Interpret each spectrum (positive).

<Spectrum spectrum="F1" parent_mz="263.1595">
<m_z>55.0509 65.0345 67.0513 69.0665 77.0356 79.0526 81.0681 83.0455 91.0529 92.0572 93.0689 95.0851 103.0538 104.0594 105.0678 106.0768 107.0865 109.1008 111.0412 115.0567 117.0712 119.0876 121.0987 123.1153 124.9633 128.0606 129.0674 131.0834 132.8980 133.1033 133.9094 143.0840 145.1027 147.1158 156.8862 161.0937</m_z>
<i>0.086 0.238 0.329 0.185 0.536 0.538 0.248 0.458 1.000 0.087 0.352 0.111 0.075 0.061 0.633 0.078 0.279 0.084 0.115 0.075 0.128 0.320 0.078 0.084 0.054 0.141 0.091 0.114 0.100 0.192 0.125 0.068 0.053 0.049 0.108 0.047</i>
<ann>"" "" "" "" "" "" "" "C3H8NaO+" "" "" "C7H9+" "C7H11+" "C8H7+" "" "" "" "C8H11+" "C8H13+" "C4H8NaO2+" "" "C9H9+" "" "" "" "" "" "" "" "" "" "" "" "" "" "" "C9H14NaO+"</ann>
</Spectrum>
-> Tentative composition C14H24NaO3+. The call may need more than this one scan. (p = 0.58). Retention 5.2 min.

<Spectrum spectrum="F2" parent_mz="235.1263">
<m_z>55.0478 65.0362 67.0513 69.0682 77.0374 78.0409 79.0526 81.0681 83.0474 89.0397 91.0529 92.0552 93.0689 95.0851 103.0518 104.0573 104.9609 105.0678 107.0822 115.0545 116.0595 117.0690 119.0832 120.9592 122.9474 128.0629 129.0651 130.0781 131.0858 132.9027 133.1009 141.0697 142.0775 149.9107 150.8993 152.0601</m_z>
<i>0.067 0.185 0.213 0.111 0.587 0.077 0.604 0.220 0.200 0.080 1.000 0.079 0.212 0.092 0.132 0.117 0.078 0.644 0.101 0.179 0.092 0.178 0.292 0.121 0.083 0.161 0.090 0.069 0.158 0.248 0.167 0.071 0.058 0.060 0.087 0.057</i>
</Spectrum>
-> No annotation. Retention 4.6 min.

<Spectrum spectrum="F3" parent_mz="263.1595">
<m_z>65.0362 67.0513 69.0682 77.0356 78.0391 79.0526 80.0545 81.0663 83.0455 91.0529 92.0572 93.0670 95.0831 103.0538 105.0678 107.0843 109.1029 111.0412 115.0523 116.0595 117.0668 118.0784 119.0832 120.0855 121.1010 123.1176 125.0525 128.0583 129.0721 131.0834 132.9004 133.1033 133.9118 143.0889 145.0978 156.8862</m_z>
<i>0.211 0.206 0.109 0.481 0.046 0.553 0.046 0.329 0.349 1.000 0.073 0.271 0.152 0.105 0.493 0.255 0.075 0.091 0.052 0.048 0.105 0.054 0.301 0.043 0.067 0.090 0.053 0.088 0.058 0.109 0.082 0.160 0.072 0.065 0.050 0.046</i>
<ann>"" "" "" "" "" "" "" "" "C3H8NaO+" "" "" "" "" "C8H7+" "" "" "" "C4H8NaO2+" "" "" "" "" "" "" "C9H13+" "C9H15+" "" "" "" "" "" "" "" "" "" ""</ann>
</Spectrum>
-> Tentative composition C14H24NaO3+. The call may need more than this one scan. (p = 0.61). Retention 4.4 min.

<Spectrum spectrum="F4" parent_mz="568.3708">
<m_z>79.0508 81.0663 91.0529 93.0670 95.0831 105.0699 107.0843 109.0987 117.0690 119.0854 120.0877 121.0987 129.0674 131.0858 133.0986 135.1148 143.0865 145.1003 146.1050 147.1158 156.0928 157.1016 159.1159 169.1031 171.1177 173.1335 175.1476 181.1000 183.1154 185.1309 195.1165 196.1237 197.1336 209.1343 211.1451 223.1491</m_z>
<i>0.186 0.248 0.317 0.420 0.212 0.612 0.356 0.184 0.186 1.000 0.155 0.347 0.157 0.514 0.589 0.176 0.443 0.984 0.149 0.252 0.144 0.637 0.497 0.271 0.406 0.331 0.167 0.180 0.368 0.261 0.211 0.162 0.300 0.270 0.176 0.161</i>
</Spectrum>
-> Not annotated. Retention 6.9 min.

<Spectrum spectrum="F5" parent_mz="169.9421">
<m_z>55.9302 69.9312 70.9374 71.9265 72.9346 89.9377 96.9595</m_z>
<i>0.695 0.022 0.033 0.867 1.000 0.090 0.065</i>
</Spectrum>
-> Likely inorganic or metal-containing ion. (p = 0.80). Retention 13.6 min.

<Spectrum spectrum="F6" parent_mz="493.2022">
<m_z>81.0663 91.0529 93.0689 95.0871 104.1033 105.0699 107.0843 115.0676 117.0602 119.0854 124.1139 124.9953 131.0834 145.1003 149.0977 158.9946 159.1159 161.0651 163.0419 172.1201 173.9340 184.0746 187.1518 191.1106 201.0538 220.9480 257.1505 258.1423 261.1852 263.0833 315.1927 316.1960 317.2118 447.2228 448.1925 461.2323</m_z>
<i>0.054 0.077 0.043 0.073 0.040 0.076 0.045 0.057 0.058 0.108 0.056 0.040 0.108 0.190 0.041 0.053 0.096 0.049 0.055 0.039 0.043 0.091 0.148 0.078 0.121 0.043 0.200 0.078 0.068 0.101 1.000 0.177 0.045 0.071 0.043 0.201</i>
<ann>"" "" "C7H9+" "" "" "C8H9+" "" "" "" "C9H11+" "" "" "" "C11H13+" "" "" "C12H15+" "" "" "" "" "" "" "" "" "" "C15H22NaO2+" "" "C17H25O2+" "" "" "" "C20H29O3+" "" "" ""</ann>
</Spectrum>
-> Tentative composition C23H34NaO10+. A better scan would help confirm this. (p = 0.80). Retention 6.0 min.

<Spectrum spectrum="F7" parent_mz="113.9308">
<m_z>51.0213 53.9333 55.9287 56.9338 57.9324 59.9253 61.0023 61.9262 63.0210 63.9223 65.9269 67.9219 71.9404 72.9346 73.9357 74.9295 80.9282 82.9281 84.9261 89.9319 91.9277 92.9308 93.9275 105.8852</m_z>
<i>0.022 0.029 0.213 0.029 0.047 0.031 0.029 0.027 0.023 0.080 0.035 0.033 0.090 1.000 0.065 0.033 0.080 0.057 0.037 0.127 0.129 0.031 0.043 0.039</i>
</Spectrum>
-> Likely inorganic or metal-containing ion. (p = 0.80). Retention 13.3 min.

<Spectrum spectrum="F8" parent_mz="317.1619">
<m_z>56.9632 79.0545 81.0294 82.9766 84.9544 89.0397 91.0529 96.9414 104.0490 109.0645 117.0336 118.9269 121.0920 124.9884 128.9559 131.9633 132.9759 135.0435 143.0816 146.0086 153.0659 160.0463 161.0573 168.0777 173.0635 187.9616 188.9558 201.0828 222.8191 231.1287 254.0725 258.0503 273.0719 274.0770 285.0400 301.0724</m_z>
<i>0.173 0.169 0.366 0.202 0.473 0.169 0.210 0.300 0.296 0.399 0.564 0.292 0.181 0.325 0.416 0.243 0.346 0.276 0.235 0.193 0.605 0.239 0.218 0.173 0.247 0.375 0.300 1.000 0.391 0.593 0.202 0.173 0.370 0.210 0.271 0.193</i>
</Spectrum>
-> Not annotated. Retention 5.3 min.

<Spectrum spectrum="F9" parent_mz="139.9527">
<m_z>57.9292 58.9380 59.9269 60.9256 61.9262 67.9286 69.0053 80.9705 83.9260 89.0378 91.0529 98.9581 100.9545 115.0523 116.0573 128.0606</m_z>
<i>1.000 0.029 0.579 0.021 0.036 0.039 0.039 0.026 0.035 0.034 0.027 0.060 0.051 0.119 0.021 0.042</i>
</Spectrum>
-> Likely inorganic or metal-containing ion. (p = 0.80). Retention 6.7 min.

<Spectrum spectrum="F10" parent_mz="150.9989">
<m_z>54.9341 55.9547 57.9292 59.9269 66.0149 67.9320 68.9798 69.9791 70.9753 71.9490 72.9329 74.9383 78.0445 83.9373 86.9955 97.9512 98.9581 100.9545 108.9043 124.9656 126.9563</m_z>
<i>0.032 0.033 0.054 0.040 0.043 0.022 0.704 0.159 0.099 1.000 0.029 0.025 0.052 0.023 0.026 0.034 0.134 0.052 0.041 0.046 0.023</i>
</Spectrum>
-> Likely inorganic or metal-containing ion. (p = 0.80). Retention 12.7 min.

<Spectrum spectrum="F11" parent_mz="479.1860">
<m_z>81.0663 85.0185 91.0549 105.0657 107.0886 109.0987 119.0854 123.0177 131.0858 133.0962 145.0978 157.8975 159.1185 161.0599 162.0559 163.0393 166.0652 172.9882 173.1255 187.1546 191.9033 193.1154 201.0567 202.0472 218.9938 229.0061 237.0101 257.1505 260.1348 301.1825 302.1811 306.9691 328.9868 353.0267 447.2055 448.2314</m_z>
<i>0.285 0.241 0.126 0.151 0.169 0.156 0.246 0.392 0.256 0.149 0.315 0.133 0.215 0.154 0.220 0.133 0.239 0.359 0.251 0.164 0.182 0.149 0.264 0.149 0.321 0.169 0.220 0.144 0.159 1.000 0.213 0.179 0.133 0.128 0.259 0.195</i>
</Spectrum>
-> Not annotated. Retention 6.0 min.

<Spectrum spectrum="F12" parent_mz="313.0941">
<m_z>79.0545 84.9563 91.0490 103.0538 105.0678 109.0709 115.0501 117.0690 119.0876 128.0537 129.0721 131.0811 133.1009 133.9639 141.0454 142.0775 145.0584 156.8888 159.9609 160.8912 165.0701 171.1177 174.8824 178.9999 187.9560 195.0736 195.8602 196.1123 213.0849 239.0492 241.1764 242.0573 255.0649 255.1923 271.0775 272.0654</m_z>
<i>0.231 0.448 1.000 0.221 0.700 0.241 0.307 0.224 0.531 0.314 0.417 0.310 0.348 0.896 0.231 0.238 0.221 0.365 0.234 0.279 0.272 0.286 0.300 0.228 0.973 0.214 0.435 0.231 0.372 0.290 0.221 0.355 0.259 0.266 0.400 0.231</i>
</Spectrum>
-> No annotation. Retention 4.2 min.

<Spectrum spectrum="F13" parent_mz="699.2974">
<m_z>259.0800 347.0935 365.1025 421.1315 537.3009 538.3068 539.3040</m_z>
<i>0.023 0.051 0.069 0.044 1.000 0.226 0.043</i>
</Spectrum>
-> Tentative formulas, best first: C37H47O13+ 0.21. Retention 4.2 min.

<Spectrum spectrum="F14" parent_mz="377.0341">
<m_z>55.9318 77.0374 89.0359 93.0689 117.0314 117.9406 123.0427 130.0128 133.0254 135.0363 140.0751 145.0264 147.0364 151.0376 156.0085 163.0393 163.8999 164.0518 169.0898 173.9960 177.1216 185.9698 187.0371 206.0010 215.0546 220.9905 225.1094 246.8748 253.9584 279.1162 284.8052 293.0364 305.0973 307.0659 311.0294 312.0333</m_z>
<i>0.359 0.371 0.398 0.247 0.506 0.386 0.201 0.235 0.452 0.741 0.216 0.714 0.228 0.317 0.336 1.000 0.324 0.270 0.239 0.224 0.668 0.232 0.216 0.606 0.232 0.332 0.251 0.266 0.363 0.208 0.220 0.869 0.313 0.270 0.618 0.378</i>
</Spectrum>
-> Tentative formulas, best first: C10H15N2NaO10P+ 0.76. Top candidate: [M+Na]+ of C10H15N2O10P. Assuming C10H15N2NaO10P+: peaks explained: 311.0294 C8H12N2O9P+, 206.0010 C9H5NO3P+, 173.9960 C5H5NO4P+, 151.0376 C6H8NaO3+, 130.0128 C4H4NO4+, 117.0314 C6H6NaO+, 93.0689 C7H9+. Retention 3.7 min.

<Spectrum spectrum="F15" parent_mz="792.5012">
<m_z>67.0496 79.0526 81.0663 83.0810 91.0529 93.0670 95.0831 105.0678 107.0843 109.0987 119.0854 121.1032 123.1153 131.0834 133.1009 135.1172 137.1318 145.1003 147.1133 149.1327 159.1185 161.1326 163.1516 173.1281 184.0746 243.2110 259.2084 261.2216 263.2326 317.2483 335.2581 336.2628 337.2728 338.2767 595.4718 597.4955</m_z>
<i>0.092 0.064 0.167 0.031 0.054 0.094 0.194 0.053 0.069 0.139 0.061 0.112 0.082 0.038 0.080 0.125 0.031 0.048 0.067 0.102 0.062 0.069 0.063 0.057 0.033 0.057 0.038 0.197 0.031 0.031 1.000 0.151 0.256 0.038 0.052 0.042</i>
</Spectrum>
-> Not annotated. Retention 6.6 min.

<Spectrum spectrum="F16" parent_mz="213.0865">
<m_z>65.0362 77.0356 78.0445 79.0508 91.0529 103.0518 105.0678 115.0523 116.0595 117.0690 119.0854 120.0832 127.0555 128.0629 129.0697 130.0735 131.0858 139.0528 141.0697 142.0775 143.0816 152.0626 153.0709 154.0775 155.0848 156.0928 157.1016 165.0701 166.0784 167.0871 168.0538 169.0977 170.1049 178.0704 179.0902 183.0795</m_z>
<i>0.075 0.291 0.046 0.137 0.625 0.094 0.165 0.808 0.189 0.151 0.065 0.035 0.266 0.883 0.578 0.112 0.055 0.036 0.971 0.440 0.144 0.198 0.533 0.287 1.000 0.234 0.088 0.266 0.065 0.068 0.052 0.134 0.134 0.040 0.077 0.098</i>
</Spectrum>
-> Neutral losses: CO2 to 169.0977. Retention 4.6 min.

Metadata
Sample origin: Tasmannia piperita
Acquired on: Xevo G2 XS Tof
Preparation in this study: Plant extract analysed by UPLC-QTOF (Xevo G2 XS) in data-dependent acquisition mode.
Material: plant extract
Dataset: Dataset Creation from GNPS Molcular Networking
